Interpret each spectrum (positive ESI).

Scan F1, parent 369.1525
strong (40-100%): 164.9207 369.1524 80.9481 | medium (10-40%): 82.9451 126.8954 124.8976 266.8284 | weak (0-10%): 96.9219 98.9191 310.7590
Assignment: Ion formula probably C16H26NaO8+. This ion alone may not settle the call. Some main peaks are unassigned, so the spectrum may be mixed. Retention 38 s.

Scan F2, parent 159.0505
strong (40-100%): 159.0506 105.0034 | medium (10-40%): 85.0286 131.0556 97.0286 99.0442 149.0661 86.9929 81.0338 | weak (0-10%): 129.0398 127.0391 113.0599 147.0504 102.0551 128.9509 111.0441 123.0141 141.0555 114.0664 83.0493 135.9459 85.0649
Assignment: Mass differences fit CO to 131.0556. Retention 55 s.

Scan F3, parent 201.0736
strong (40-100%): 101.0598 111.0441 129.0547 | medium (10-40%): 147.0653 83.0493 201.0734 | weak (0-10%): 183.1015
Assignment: Ion C7H14NaO5+, likely [M+Na]+ of C7H14O5; structure open. This scan alone may not settle the call. Retention 56 s.
Assigned peaks: 83.0493: C5H7O+; 101.0598: C5H9O2+; 111.0441: C6H7O2+; 201.0734: precursor

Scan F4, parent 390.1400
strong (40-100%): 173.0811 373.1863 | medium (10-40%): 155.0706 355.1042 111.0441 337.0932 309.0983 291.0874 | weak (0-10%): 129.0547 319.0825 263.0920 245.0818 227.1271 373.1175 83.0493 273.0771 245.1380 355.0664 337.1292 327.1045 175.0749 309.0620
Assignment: Ion C16H24NO10+, likely [M+NH4]+ of C16H20O10; structure open. Retention 89 s.
Assigned peaks: 83.0493: C5H7O+; 111.0441: C6H7O2+; 155.0706: C8H11O3+; 173.0811: C8H13O4+; 175.0749: C11H11O2+; 227.1271: C12H19O4+; 245.0818: C14H13O4+; 245.1380: C12H21O5+; 263.0920: C14H15O5+; 291.0874: C15H15O6+; 319.0825: C16H15O7+

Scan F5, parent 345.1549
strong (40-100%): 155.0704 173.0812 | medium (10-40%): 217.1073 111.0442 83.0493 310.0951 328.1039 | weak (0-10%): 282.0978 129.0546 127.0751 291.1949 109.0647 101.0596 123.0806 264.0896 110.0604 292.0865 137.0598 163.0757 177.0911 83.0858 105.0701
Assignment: The ion at 173.0812 would be the monomer if this is a proton-bound dimer. Ranked ion formulas (unconfirmed): C16H25O8+, score 0.61. If right, neutral C16H24O8, [M+H]+. Under C16H25O8+: assigned ions: 217.1073 C10H17O5+, 173.0812 C8H13O4+, 155.0704 C8H11O3+, 127.0751 C7H11O2+, 123.0806 C8H11O+, 111.0442 C6H7O2+, 109.0647 C7H9O+, 101.0596 C5H9O2+, 83.0493 C5H7O+. Retention 106 s.

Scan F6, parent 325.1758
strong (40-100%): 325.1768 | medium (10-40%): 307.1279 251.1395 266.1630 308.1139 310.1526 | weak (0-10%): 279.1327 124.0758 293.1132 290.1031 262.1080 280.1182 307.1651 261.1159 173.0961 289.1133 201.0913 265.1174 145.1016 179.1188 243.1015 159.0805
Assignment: Ion formula probably C16H25N2O5+. Retention 214 s.
Assigned peaks: 124.0758: C7H10NO+; 145.1016: C11H13+; 159.0805: C11H11O+; 173.0961: C12H13O+; 179.1188: C10H15N2O+; 201.0913: C13H13O2+; 243.1015: C15H15O3+; 251.1395: C13H19N2O3+; 262.1080: C14H16NO4+; 266.1630: C14H22N2O3+•; 280.1182: C14H18NO5+; 307.1651: C16H23N2O4+; 310.1526: C15H22N2O5+•; 325.1768: precursor

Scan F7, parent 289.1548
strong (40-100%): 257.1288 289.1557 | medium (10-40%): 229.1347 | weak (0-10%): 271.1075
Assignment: [M+H]+ of C16H20N2O3; best candidate, uncertain: COC(=O)c1ccc(C)cc1C1=NC(C)(C(C)C)C(=O)N1. Retention 221 s.
Ranked candidates for C16H20N2O3 [M+H]+: COC(=O)c1ccc(C)cc1C1=NC(C)(C(C)C)C(=O)N1 0.60; Imazamethabenz methyl (meta), COC(=O)c1cc(C)ccc1C1=NC(C)(C(C)C)C(=O)N1 0.16; Rollipyrrole, C=CC1=C(C)C(=O)NC1(C=C1NC(=O)C(CC)=C1C)OC 0.06; CCC1=C(C)C(=O)NC1=Cc1[nH]c(C)c(C(=O)OC)c1C 0.04; other 0.14
Assigned peaks: 229.1347: C14H17N2O+; 257.1288: C15H17N2O2+; 289.1557: precursor

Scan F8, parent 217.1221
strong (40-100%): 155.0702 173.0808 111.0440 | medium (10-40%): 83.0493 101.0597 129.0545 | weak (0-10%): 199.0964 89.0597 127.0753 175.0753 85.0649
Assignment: Ion formula probably C14H17O2+. This scan alone may not settle the call. Some main peaks are unassigned, so the spectrum may be mixed. Retention 282 s.

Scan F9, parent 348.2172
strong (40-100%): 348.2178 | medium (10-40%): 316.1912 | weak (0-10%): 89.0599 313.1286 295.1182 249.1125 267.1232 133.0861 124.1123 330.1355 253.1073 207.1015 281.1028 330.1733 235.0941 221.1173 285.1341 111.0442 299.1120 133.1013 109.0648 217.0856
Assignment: Ion C20H30NO4+, likely [M+H]+ of C20H29NO4; structure open. Retention 293 s.
Assigned peaks: 109.0648: C7H9O+; 111.0442: C6H7O2+; 124.1123: C8H14N+; 133.1013: C10H13+; 207.1015: C12H15O3+; 217.0856: C13H13O3+; 221.1173: C13H17O3+; 249.1125: C14H17O4+; 316.1912: C19H26NO3+; 348.2178: precursor

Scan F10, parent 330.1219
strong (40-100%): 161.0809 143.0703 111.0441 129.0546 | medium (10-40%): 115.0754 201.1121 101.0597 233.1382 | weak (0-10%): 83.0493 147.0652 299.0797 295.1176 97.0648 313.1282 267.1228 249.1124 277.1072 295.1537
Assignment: Low-mass fragments fit 161.0809 C7H13O4+, 143.0703 C7H11O3+, 115.0754 C6H11O2+, 111.0441 C6H7O2+, 101.0597 C5H9O2+, 83.0493 C5H7O+. Ranked ion formulas (unconfirmed): C11H24NO8S+, score 0.22. Retention 307 s.

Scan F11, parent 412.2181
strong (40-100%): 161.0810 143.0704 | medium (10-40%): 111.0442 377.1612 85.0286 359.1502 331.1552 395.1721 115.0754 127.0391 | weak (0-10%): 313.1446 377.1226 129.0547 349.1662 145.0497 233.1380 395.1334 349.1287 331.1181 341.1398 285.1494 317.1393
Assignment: Ion formula probably C17H34NO10+. Retention 312 s.
Assigned peaks: 85.0286: C4H5O2+; 111.0442: C6H7O2+; 115.0754: C6H11O2+; 127.0391: C6H7O3+; 143.0704: C7H11O3+; 145.0497: C6H9O4+; 161.0810: C7H13O4+; 233.1380: C11H21O5+

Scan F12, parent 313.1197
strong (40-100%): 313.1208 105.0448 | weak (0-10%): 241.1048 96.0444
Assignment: Tentatively c1ccc(-c2nc(-c3ccccn3)nc(-c3ccccn3)n2)nc1 or a related isomer (C18H12N6, [M+H]+). Class: Pyridines and derivatives. Retention 328 s.
Ranked candidates for C18H12N6 [M+H]+: c1ccc(-c2nc(-c3ccccn3)nc(-c3ccccn3)n2)nc1 0.36; 2,4,6-tri-4-pyridyl-1,3,5-triazine, c1cc(-c2nc(-c3ccncc3)nc(-c3ccncc3)n2)ccn1 0.22; other 0.42
Assigned peaks: 105.0448: C6H5N2+; 313.1208: precursor

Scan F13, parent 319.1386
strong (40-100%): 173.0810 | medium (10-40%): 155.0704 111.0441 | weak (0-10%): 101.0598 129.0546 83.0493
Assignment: Tentatively 6-[2-(5-carboxypentanoyloxy)ethoxy]-6-oxohexanoic acid, O=C(O)CCCCC(=O)OCCOC(=O)CCCCC(=O)O or a related isomer (C14H22O8, [M+H]+). Retention 333 s.
Ranked candidates for C14H22O8 [M+H]+: 6-[2-(5-carboxypentanoyloxy)ethoxy]-6-oxohexanoic acid, O=C(O)CCCCC(=O)OCCOC(=O)CCCCC(=O)O 0.37; other 0.63
Assigned peaks: 101.0598: C5H9O2+; 111.0441: C6H7O2+; 155.0704: C8H11O3+; 173.0810: C8H13O4+

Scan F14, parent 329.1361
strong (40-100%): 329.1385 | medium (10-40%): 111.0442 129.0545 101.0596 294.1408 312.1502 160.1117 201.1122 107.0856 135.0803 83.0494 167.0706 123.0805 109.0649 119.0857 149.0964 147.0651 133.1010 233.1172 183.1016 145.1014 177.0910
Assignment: Low-mass fragments fit 167.0706 C9H11O3+, 149.0964 C10H13O+, 145.1014 C11H13+, 135.0803 C9H11O+, 133.1010 C10H13+, 123.0805 C8H11O+, 119.0857 C9H11+, 111.0442 C6H7O2+, 109.0649 C7H9O+, 107.0856 C8H11+, 101.0596 C5H9O2+, 83.0494 C5H7O+. Ranked ion formulas (unconfirmed): C12H26O8P+, score 0.40; C17H22NaO5+, score 0.09. Retention 333 s.

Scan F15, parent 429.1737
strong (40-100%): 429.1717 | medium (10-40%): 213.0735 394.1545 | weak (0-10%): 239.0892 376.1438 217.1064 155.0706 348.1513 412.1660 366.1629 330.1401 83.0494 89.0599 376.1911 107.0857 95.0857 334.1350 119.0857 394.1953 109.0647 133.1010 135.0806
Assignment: Ion C18H30NaO10+, likely [M+Na]+ of C18H30O10; structure open. This scan alone may not settle the call. Retention 351 s.
Ranked candidates for C18H30O10 [M+Na]+: O=C(O)CCCCC(=O)OCCOCCOCCOC(=O)CCCCC(=O)O 0.31; other 0.69
Assigned peaks: 83.0494: C5H7O+; 89.0599: C4H9O2+; 95.0857: C7H11+; 107.0857: C8H11+; 109.0647: C7H9O+; 119.0857: C9H11+; 133.1010: C10H13+; 135.0806: C9H11O+; 155.0706: C8H11O3+; 213.0735: C8H14NaO5+; 217.1064: C10H17O5+; 239.0892: C10H16NaO5+; 429.1717: precursor

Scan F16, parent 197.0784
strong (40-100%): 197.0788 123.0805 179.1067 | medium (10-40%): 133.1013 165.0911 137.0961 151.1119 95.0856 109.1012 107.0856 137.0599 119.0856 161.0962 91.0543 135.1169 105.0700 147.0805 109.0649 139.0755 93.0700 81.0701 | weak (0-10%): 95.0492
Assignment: Ion C8H14NaO4+, likely [M+Na]+ of C8H14O4; structure open. Retention 361 s.
Assigned peaks: 81.0701: C6H9+; 91.0543: C7H7+; 93.0700: C7H9+; 95.0492: C6H7O+; 95.0856: C7H11+; 105.0700: C8H9+; 109.0649: C7H9O+; 123.0805: C8H11O+; 137.0599: C8H9O2+; 139.0755: C8H11O2+; 197.0788: precursor

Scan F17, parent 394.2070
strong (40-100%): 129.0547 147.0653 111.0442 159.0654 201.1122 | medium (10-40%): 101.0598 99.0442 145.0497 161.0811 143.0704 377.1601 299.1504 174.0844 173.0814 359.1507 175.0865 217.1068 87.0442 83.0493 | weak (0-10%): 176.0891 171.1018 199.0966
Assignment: Ion C17H32NO9+, likely [M+NH4]+ of C17H28O9; structure open. Retention 393 s.
Assigned peaks: 83.0493: C5H7O+; 87.0442: C4H7O2+; 99.0442: C5H7O2+; 101.0598: C5H9O2+; 111.0442: C6H7O2+; 143.0704: C7H11O3+; 145.0497: C6H9O4+; 159.0654: C7H11O4+; 161.0811: C7H13O4+; 171.1018: C9H15O3+; 173.0814: C8H13O4+; 199.0966: C10H15O4+; 201.1122: C10H17O4+; 217.1068: C10H17O5+

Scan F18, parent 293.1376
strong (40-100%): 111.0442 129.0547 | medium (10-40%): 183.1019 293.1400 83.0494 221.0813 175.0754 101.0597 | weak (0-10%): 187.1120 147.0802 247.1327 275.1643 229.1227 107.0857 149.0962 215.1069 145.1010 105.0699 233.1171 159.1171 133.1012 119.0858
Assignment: Ranked ion formulas (unconfirmed): C16H21O5+, score 0.88. If right, neutral C16H20O5, [M+H]+. Under C16H21O5+: assigned ions: 247.1327 C15H19O3+, 233.1171 C14H17O3+, 229.1227 C15H17O2+, 221.0813 C12H13O4+, 215.1069 C14H15O2+, 187.1120 C13H15O+, 183.1019 C10H15O3+, 175.0754 C11H11O2+, 159.1171 C12H15+, 149.0962 C10H13O+, 145.1010 C11H13+, 133.1012 C10H13+, 119.0858 C9H11+, 111.0442 C6H7O2+, 107.0857 C8H11+, 105.0699 C8H9+, 101.0597 C5H9O2+, 83.0494 C5H7O+. Retention 401 s.

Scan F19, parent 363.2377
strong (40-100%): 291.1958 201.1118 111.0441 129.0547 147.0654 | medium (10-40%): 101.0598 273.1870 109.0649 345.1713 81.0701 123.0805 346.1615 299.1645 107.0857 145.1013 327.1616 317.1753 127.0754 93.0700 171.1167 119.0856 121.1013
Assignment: Ion C18H35O7+, likely [M+H]+ of C18H34O7; structure open. This scan alone may not settle the call. Retention 407 s.
Assigned peaks: 81.0701: C6H9+; 93.0700: C7H9+; 101.0598: C5H9O2+; 107.0857: C8H11+; 109.0649: C7H9O+; 111.0441: C6H7O2+; 119.0856: C9H11+; 121.1013: C9H13+; 123.0805: C8H11O+; 127.0754: C7H11O2+; 145.1013: C11H13+; 171.1167: C13H15+; 201.1118: C10H17O4+; 291.1958: C18H27O3+

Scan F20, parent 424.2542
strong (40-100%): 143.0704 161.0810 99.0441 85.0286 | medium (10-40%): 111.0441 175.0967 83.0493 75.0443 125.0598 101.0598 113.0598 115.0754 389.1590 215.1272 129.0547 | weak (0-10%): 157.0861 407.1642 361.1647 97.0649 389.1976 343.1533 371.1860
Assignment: Ion formula probably C19H38NO9+. Retention 418 s.
Assigned peaks: 75.0443: C3H7O2+; 83.0493: C5H7O+; 85.0286: C4H5O2+; 97.0649: C6H9O+; 99.0441: C5H7O2+; 101.0598: C5H9O2+; 111.0441: C6H7O2+; 113.0598: C6H9O2+; 115.0754: C6H11O2+; 125.0598: C7H9O2+; 143.0704: C7H11O3+; 157.0861: C8H13O3+; 161.0810: C7H13O4+; 175.0967: C8H15O4+; 215.1272: C11H19O4+

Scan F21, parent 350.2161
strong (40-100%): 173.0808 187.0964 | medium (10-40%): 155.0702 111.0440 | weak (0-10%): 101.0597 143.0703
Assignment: Ion C16H32NO7+, likely [M+NH4]+ of C16H28O7; structure open. Retention 419 s.
Assigned peaks: 101.0597: C5H9O2+; 111.0440: C6H7O2+; 143.0703: C7H11O3+; 155.0702: C8H11O3+; 173.0808: C8H13O4+; 187.0964: C9H15O4+

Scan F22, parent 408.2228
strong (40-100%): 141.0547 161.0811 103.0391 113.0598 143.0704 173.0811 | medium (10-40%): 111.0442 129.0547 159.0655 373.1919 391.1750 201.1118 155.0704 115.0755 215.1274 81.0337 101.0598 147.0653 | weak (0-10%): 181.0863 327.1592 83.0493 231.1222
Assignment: Ion formula probably C18H34NO9+. Retention 426 s.
Assigned peaks: 81.0337: C5H5O+; 83.0493: C5H7O+; 101.0598: C5H9O2+; 103.0391: C4H7O3+; 111.0442: C6H7O2+; 113.0598: C6H9O2+; 115.0755: C6H11O2+; 141.0547: C7H9O3+; 143.0704: C7H11O3+; 155.0704: C8H11O3+; 159.0655: C7H11O4+; 161.0811: C7H13O4+; 173.0811: C8H13O4+; 181.0863: C10H13O3+; 201.1118: C10H17O4+; 215.1274: C11H19O4+; 231.1222: C11H19O5+

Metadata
Source given for the study: environmental samples
MS platform: Q Exactive
Study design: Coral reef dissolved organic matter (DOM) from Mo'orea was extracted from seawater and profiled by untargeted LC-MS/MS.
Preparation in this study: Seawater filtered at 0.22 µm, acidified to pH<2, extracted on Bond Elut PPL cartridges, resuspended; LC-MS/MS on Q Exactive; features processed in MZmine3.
Material: seawater DOM (PPL extract)
Setting: coral reef, Mo'orea
Method: Q Exactive LC-MS/MS, PPL extract
Study: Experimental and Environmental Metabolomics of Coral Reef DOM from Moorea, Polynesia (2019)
